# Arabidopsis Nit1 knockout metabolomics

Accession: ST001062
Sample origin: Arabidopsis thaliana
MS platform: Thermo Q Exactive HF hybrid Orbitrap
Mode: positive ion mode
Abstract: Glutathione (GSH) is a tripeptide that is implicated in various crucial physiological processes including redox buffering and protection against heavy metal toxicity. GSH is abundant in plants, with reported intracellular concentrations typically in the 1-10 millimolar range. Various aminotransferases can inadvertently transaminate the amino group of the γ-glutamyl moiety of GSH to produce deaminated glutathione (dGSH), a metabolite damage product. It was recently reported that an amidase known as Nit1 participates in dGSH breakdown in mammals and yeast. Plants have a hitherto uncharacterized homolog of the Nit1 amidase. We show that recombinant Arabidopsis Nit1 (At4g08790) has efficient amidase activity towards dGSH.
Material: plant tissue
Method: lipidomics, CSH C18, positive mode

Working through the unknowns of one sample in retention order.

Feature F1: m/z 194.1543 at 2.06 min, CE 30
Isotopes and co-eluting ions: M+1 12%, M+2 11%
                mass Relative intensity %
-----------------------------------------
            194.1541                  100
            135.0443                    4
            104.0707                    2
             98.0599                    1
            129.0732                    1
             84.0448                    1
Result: Ion formula probably C12H20NO+. This spectrum alone may not be enough to confirm it.

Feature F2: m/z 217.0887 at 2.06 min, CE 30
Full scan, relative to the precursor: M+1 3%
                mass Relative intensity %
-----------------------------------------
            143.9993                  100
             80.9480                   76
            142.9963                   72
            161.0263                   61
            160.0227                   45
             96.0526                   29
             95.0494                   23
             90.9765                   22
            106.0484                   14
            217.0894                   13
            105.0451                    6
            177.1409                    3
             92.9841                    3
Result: Mass differences fit C4H8 to 161.0263. Low-mass fragments fit 95.0494 C6H7O+. No formula scored well. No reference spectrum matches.

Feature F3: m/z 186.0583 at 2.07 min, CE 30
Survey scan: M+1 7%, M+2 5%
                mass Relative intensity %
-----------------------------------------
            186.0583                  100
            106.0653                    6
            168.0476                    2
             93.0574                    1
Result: Ion formula probably C8H12NO2S+. This spectrum alone may not be enough to confirm it. Confidence 0.58.
Annotated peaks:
  186.0583 C8H12NO2S+ (precursor)
  168.0476 C8H10NOS+ loss of H2O
  106.0653 C7H8N+ loss of CH4O2S
  93.0574 C6H7N+•

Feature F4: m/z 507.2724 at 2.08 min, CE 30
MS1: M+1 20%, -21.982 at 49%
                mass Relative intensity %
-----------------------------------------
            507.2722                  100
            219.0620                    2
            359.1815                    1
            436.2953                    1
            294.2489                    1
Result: Ion formula probably C29H40NaO6+. This scan alone may not settle the call.

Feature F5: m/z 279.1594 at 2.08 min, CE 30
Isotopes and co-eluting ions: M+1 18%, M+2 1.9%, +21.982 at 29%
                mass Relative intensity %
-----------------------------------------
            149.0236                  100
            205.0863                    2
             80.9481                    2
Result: [M+H]+ of C16H22O4; a weak lead is Dibutyl phthalate, CCCCOC(=O)c1ccccc1C(=O)OCCCC or something close to it. Likely class: Benzene and substituted derivatives. Confidence 0.55.
Candidates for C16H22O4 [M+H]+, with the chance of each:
  Dibutyl phthalate, CCCCOC(=O)c1ccccc1C(=O)OCCCC, p=0.44
  Diisobutyl phthalate, CC(C)COC(=O)c1ccccc1C(=O)OCC(C)C, p=0.04
  Octyl hydrogen phthalate, CCCCCCCCOC(=O)c1ccccc1C(=O)O, p=0.04
  Butyl isobutyl phthalate, CCCCOC(=O)c1ccccc1C(=O)OCC(C)C, p=0.04
  something else, p=0.44
Annotated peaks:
  149.0236 C8H5O3+

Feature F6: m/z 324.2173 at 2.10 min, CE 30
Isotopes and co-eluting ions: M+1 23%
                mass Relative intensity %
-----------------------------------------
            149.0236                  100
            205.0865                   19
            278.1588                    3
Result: Ion formula probably C18H30NO4+. Likely class: Benzene and substituted derivatives. Confidence 0.78.
Candidates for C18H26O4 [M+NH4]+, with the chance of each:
  Dipentyl phthalate, CCCCCOC(=O)c1ccccc1C(=O)OCCCCC, p=0.10
  something else, p=0.90
Annotated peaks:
  149.0236 C8H5O3+

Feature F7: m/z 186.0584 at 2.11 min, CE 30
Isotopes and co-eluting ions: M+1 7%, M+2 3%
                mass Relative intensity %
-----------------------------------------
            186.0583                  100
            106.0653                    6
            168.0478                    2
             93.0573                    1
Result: Ion formula probably C8H12NO2S+. This spectrum alone may not be enough to confirm it. Confidence 0.82.
Annotated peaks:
  186.0583 C8H12NO2S+ (precursor)
  168.0478 C8H10NOS+ loss of H2O
  106.0653 C7H8N+ loss of CH4O2S
  93.0573 C6H7N+•

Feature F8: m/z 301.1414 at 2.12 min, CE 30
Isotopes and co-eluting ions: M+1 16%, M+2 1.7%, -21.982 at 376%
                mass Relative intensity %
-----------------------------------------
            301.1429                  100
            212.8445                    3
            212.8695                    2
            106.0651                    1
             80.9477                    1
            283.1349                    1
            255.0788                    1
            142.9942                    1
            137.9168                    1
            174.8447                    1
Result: Composition C16H22NaO4+; not identified further. This scan alone may not settle the call.

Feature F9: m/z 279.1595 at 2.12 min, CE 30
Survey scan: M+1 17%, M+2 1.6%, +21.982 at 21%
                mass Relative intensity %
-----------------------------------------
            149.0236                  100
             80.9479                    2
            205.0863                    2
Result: [M+H]+ of C16H22O4; a weak lead is Dibutyl phthalate, CCCCOC(=O)c1ccccc1C(=O)OCCCC or something close to it. Likely class: Benzene and substituted derivatives. Confidence 0.57.
Candidates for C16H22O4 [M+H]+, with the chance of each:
  Dibutyl phthalate, CCCCOC(=O)c1ccccc1C(=O)OCCCC, p=0.44
  Diisobutyl phthalate, CC(C)COC(=O)c1ccccc1C(=O)OCC(C)C, p=0.05
  Octyl hydrogen phthalate, CCCCCCCCOC(=O)c1ccccc1C(=O)O, p=0.04
  something else, p=0.47
Annotated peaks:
  149.0236 C8H5O3+

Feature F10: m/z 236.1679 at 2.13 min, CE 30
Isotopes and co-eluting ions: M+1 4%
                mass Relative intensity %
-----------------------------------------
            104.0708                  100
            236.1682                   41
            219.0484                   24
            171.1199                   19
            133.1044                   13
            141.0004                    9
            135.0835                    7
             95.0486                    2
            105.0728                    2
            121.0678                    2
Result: Formula candidates: C11H26NO2S+ (55% of fragment height). Assuming C11H26NO2S+: fragment formulas: 171.1199 C10H19S+, 135.0835 C6H15OS+, 133.1044 C7H17S+, 104.0708 C4H10NO2+. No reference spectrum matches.

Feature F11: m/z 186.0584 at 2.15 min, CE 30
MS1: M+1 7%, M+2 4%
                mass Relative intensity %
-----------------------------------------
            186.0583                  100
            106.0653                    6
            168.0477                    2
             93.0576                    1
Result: Ion formula probably C8H12NO2S+. This spectrum alone may not be enough to confirm it. Confidence 0.77.
Annotated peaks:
  186.0583 C8H12NO2S+ (precursor)
  168.0477 C8H10NOS+ loss of H2O
  106.0653 C7H8N+ loss of CH4O2S
  93.0576 C6H7N+•

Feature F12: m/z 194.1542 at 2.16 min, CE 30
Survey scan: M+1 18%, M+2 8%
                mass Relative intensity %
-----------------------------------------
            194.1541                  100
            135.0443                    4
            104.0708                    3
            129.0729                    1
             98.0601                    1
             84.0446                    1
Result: Ion formula probably C12H20NO+. This spectrum alone may not be enough to confirm it.

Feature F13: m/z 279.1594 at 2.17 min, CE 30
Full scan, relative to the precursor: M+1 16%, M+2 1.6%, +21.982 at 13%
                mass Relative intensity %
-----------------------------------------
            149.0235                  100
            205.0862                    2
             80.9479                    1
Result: Likely formula C16H22O4 ([M+H]+, ion C16H23O4+). Likely class: Benzene and substituted derivatives. Confidence 0.77.
Candidates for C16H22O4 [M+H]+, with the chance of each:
  Dibutyl phthalate, CCCCOC(=O)c1ccccc1C(=O)OCCCC, p=0.44
  Diisobutyl phthalate, CC(C)COC(=O)c1ccccc1C(=O)OCC(C)C, p=0.05
  Octyl hydrogen phthalate, CCCCCCCCOC(=O)c1ccccc1C(=O)O, p=0.05
  Butyl isobutyl phthalate, CCCCOC(=O)c1ccccc1C(=O)OCC(C)C, p=0.04
  something else, p=0.42
Annotated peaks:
  149.0235 C8H5O3+

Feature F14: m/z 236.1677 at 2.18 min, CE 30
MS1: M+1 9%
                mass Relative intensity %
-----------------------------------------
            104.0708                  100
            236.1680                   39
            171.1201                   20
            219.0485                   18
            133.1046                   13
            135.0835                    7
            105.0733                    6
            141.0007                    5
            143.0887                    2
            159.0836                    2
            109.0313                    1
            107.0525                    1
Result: Low-mass fragments fit 104.0708 C4H10NO2+. Formula candidates: C11H26NO2S+ (78% of fragment height). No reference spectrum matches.

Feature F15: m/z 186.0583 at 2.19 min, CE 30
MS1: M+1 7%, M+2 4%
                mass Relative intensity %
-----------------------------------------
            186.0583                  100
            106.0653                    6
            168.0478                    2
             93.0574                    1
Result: Ion formula probably C8H12NO2S+. This spectrum alone may not be enough to confirm it. Confidence 0.73.
Annotated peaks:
  186.0583 C8H12NO2S+ (precursor)
  168.0478 C8H10NOS+ loss of H2O
  106.0653 C7H8N+ loss of CH4O2S
  93.0574 C6H7N+•
